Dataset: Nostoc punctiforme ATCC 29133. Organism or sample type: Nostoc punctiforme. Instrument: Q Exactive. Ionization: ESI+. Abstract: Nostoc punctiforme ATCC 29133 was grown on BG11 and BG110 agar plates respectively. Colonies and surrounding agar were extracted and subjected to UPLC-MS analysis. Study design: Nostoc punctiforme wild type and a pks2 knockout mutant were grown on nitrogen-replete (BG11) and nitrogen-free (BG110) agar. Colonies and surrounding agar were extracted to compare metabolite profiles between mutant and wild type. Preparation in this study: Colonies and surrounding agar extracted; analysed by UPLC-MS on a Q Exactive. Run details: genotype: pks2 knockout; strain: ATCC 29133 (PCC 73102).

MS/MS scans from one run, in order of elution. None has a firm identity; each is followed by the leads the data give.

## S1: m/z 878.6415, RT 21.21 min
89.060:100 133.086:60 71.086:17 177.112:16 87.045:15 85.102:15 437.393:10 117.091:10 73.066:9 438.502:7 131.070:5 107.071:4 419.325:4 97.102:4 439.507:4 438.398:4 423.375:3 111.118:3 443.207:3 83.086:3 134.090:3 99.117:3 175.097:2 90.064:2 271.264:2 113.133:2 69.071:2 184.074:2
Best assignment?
Low-mass fragments fit 133.086 C6H13O3+, 89.060 C4H9O2+, 87.045 C4H7O2+, 85.102 C6H13+, 71.086 C5H11+. Often a marker: 133.086 (polyethylene glycol unit), 89.060 (polyethylene glycol unit); isomers are possible.

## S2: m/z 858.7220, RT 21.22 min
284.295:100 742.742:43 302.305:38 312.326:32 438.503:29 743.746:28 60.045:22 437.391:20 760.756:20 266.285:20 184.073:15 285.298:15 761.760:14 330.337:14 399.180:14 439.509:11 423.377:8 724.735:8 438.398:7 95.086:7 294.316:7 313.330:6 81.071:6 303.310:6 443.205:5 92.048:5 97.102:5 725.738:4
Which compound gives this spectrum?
Low-mass fragments fit 95.086 C7H11+, 81.071 C6H9+, 60.045 C2H6NO+.

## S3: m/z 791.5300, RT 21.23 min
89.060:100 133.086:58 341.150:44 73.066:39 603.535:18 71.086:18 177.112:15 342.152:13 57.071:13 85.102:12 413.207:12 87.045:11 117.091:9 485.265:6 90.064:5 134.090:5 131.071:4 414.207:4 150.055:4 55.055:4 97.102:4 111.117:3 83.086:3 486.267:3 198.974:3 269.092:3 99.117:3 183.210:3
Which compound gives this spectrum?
Low-mass fragments fit 133.086 C6H13O3+, 89.060 C4H9O2+, 73.066 C4H9O+, 71.086 C5H11+, 57.071 C4H9+. Often a marker: 133.086 (polyethylene glycol unit), 89.060 (polyethylene glycol unit); isomers are possible.

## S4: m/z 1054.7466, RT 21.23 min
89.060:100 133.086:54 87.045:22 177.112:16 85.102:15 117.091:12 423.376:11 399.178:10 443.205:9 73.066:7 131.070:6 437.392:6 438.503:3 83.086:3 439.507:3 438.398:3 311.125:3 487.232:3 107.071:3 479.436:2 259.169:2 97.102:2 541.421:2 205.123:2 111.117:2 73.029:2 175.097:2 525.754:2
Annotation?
Low-mass fragments fit 133.086 C6H13O3+, 117.091 C6H13O2+, 89.060 C4H9O2+, 87.045 C4H7O2+, 85.102 C6H13+. Often a marker: 133.086 (polyethylene glycol unit), 89.060 (polyethylene glycol unit); isomers are possible.

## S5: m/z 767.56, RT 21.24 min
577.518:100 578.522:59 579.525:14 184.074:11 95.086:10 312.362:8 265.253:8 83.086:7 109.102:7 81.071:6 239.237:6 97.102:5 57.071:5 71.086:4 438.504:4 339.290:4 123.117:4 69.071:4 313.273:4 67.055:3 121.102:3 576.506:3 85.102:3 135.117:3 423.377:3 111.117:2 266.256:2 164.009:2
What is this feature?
Low-mass fragments fit 109.102 C8H13+, 95.086 C7H11+, 83.086 C6H11+, 81.071 C6H9+.

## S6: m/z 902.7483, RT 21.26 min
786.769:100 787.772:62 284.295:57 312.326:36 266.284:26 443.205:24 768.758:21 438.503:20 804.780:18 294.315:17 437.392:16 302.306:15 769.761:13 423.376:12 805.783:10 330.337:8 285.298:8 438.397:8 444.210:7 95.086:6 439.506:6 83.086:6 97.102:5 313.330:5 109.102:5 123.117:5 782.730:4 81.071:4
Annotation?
Low-mass fragments fit 109.102 C8H13+, 97.102 C7H13+, 95.086 C7H11+, 83.086 C6H11+.

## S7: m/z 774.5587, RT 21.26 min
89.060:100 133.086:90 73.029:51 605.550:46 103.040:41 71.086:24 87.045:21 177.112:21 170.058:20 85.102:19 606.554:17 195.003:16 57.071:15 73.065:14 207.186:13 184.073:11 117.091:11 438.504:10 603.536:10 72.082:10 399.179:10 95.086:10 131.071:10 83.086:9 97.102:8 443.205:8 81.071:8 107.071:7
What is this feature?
Low-mass fragments fit 133.086 C6H13O3+, 103.040 C4H7O3+, 89.060 C4H9O2+, 73.029 C3H5O2+, 71.086 C5H11+. Often a marker: 133.086 (polyethylene glycol unit), 89.060 (polyethylene glycol unit); isomers are possible.

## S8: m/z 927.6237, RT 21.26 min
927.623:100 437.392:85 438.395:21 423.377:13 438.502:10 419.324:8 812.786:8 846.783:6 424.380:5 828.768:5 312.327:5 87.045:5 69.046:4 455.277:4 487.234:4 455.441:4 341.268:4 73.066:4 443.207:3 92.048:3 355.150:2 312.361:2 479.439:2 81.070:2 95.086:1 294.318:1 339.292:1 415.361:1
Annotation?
Low-mass fragments fit 87.045 C4H7O2+, 69.046 C3H5N2+.

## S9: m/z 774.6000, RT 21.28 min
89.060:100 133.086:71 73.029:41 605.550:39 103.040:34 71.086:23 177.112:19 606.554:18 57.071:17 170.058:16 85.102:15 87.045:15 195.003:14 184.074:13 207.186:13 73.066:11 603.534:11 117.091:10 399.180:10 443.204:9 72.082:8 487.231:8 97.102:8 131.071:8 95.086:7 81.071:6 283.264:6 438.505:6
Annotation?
Low-mass fragments fit 133.086 C6H13O3+, 103.040 C4H7O3+, 89.060 C4H9O2+, 73.029 C3H5O2+, 71.086 C5H11+. Often a marker: 133.086 (polyethylene glycol unit), 89.060 (polyethylene glycol unit); isomers are possible.

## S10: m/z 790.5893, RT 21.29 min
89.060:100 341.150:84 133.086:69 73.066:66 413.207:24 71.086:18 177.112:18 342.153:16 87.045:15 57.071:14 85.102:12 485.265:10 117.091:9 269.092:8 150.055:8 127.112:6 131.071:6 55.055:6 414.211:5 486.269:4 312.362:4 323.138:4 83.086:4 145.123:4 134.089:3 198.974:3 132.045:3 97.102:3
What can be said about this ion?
Low-mass fragments fit 133.086 C6H13O3+, 89.060 C4H9O2+, 87.045 C4H7O2+, 73.066 C4H9O+, 71.086 C5H11+. Often a marker: 133.086 (polyethylene glycol unit), 89.060 (polyethylene glycol unit); isomers are possible.

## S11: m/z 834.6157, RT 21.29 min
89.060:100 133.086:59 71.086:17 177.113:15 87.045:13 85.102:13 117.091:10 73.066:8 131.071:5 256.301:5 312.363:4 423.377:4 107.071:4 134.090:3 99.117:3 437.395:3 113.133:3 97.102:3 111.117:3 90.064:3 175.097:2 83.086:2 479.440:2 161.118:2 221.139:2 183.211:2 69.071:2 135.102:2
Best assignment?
Low-mass fragments fit 133.086 C6H13O3+, 89.060 C4H9O2+, 87.045 C4H7O2+, 85.102 C6H13+, 71.086 C5H11+. Often a marker: 133.086 (polyethylene glycol unit), 89.060 (polyethylene glycol unit); isomers are possible.

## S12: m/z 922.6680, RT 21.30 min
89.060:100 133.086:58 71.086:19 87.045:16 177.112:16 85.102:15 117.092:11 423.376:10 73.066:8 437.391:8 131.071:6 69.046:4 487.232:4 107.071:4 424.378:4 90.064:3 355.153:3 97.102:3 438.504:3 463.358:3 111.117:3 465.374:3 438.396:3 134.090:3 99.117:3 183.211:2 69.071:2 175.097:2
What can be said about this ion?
Low-mass fragments fit 133.086 C6H13O3+, 89.060 C4H9O2+, 87.045 C4H7O2+, 85.102 C6H13+, 71.086 C5H11+. Often a marker: 133.086 (polyethylene glycol unit), 89.060 (polyethylene glycol unit); isomers are possible.

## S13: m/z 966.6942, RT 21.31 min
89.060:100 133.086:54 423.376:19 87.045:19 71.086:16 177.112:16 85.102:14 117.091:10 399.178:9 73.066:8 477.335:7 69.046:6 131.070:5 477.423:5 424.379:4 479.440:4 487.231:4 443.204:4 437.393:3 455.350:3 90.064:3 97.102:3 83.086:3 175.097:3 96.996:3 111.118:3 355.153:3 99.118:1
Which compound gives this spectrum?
Low-mass fragments fit 133.086 C6H13O3+, 89.060 C4H9O2+, 87.045 C4H7O2+, 85.102 C6H13+, 71.086 C5H11+. Often a marker: 133.086 (polyethylene glycol unit), 89.060 (polyethylene glycol unit); isomers are possible.

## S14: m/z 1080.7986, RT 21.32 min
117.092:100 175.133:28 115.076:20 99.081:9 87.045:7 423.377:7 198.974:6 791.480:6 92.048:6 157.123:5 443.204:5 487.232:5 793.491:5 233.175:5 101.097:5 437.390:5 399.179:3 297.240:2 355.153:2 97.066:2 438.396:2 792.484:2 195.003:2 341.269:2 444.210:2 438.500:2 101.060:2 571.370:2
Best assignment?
Low-mass fragments fit 157.123 C9H17O2+, 117.092 C6H13O2+, 115.076 C6H11O2+, 99.081 C6H11O+, 87.045 C4H7O2+.

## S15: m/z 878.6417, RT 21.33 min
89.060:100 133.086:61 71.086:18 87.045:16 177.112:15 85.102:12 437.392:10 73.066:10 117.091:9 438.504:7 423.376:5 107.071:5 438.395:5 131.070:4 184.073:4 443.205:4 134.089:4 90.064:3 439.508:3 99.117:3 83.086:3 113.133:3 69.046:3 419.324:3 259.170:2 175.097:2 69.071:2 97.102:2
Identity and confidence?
Low-mass fragments fit 133.086 C6H13O3+, 89.060 C4H9O2+, 87.045 C4H7O2+, 85.102 C6H13+, 71.086 C5H11+. Often a marker: 133.086 (polyethylene glycol unit), 89.060 (polyethylene glycol unit); isomers are possible.

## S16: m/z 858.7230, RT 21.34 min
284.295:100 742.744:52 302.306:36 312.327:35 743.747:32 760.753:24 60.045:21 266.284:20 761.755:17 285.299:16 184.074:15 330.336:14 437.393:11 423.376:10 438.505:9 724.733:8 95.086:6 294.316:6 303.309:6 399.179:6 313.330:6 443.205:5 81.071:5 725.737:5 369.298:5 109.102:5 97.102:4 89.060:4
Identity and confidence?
Low-mass fragments fit 95.086 C7H11+, 81.071 C6H9+, 60.045 C2H6NO+.

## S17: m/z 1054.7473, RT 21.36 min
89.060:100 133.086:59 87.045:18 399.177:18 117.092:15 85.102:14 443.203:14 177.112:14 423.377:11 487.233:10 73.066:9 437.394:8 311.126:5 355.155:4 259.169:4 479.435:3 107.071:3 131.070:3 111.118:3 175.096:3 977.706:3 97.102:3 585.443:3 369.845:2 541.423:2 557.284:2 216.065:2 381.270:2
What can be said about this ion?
Low-mass fragments fit 133.086 C6H13O3+, 117.092 C6H13O2+, 89.060 C4H9O2+, 87.045 C4H7O2+, 85.102 C6H13+. Often a marker: 133.086 (polyethylene glycol unit), 89.060 (polyethylene glycol unit); isomers are possible.

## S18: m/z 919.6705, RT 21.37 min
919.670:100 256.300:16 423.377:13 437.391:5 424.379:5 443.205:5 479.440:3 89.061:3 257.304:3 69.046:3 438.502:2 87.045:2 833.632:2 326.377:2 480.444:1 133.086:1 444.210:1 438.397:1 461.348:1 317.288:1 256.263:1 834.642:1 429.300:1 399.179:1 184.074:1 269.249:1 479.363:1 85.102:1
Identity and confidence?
Low-mass fragments fit 133.086 C6H13O3+, 89.061 C4H9O2+, 87.045 C4H7O2+, 69.046 C3H5N2+. Often a marker: 89.061 (polyethylene glycol unit); isomers are possible.

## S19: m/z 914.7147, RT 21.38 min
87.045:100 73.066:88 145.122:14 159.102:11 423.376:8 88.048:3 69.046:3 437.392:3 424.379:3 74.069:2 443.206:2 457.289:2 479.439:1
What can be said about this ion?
Low-mass fragments fit 87.045 C4H7O2+, 73.066 C4H9O+.
